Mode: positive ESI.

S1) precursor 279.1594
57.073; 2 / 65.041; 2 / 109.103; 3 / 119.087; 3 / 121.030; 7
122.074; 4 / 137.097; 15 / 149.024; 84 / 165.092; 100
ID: Tentatively alpha-Cehc, Cc1c(C)c2c(c(C)c1O)CCC(C)(CCC(=O)O)O2 or a related isomer (C16H22O4, [M+H]+). Likely class: Benzopyrans. Confidence 0.68. Elutes at 296 s.
Structure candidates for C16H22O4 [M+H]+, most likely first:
  alpha-Cehc, Cc1c(C)c2c(c(C)c1O)CCC(C)(CCC(=O)O)O2: 0.30
  alpha-tocopheronolactone, Cc1c(C)c(O)c(CCC2(C)CCC(=O)O2)c(C)c1O: 0.08
  Cc1c(C)c2c(c(C)c1O)CC(CC(=O)O)C(C)(C)O2: 0.08
  Cc1c(C)c2c(c(C)c1O)CC(CCC(=O)O)C(C)O2: 0.04
  not listed: 0.50
Peak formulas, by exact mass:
  165.092 = C10H13O2+
  149.024 = C8H5O3+
  137.097 = C9H13O+
  121.030 = C7H5O2+

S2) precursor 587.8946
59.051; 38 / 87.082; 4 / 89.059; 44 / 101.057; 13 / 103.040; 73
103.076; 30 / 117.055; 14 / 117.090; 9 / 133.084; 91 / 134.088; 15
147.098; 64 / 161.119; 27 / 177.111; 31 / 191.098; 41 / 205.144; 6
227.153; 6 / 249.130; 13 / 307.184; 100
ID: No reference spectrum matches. No confident formula. By mass alone: 117.055 C5H9O3+, 103.040 C4H7O3+, 89.059 C4H9O2+. Possible markers: 89.059 (polyethylene glycol unit). Elutes at 292 s.

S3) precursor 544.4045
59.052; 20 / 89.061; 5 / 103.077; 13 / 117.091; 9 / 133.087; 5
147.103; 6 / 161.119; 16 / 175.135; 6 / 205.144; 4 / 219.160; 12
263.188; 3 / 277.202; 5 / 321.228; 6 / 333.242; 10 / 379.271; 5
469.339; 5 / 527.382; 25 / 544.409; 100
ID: Best ion formula, uncertain: C26H58NO10+. This spectrum alone may not be enough to confirm it. Confidence 0.78. Elutes at 301 s.
Peak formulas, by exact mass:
  544.409 = precursor
  527.382 = C26H55O10+ loss of NH3
  469.339 = C23H49O9+ loss of C3H9NO
  277.202 = C14H29O5+
  263.188 = C13H27O5+
  219.160 = C11H23O4+
  205.144 = C10H21O4+
  175.135 = C9H19O3+
  161.119 = C8H17O3+
  147.103 = C7H15O3+
  133.087 = C6H13O3+
  117.091 = C6H13O2+
  103.077 = C5H11O2+
  89.061 = C4H9O2+

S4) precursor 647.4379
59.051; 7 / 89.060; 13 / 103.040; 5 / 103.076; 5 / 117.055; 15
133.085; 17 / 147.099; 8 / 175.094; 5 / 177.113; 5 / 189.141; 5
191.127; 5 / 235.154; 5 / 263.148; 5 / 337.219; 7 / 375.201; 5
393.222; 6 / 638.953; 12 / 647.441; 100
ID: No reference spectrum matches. No confident formula. By mass alone: 117.055 C5H9O3+, 103.040 C4H7O3+, 89.060 C4H9O2+. Possible markers: 89.060 (polyethylene glycol unit). Elutes at 302 s.

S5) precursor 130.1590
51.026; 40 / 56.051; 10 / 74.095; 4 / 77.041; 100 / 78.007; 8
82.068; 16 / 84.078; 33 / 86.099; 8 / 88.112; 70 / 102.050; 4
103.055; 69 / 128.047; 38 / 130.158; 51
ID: Best ion formula, uncertain: C8H20N+. This spectrum alone may not be enough to confirm it. Elutes at 294 s.

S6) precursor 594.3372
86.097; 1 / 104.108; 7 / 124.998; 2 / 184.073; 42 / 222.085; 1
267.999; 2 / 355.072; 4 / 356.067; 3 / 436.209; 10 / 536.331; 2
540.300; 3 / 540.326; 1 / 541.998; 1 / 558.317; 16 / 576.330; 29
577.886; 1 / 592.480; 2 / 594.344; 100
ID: Best ion formula, uncertain: C28H53NO10P+. Confidence 0.55. Elutes at 292 s.
Peak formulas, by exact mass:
  594.344 = precursor
  576.330 = C28H51NO9P+ loss of H2O
  558.317 = C28H49NO8P+ loss of 2 H2O
  540.300 = C24H47NO10P+ loss of C4H6
  436.209 = C19H35NO8P+
  184.073 = C5H15NO4P+
  104.108 = C5H14NO+

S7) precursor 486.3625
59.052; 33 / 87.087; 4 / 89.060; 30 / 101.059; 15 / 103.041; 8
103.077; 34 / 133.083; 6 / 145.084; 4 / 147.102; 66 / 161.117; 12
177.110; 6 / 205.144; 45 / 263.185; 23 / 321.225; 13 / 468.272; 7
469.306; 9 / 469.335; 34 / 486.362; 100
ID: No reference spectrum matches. No confident formula. By mass alone: 103.077 C5H11O2+, 89.060 C4H9O2+. Possible markers: 89.060 (polyethylene glycol unit). Elutes at 286 s.

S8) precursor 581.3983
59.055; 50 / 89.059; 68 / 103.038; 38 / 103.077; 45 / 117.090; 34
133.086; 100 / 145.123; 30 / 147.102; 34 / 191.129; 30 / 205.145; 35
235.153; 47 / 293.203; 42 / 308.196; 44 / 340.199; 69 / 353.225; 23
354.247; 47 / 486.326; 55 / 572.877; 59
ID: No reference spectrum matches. No confident formula. By mass alone: 103.077 C5H11O2+, 103.038 C4H7O3+, 89.059 C4H9O2+. Possible markers: 89.059 (polyethylene glycol unit). Elutes at 305 s.

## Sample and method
Species: Homo sapiens
MS platform: Q-Tof Premier
Study design: Serum metabolomics of human samples analysed by LC-MS on a Q-Tof Premier.
Material: serum
Method: Q-Tof Premier
Title: serum metabolomics
Accession: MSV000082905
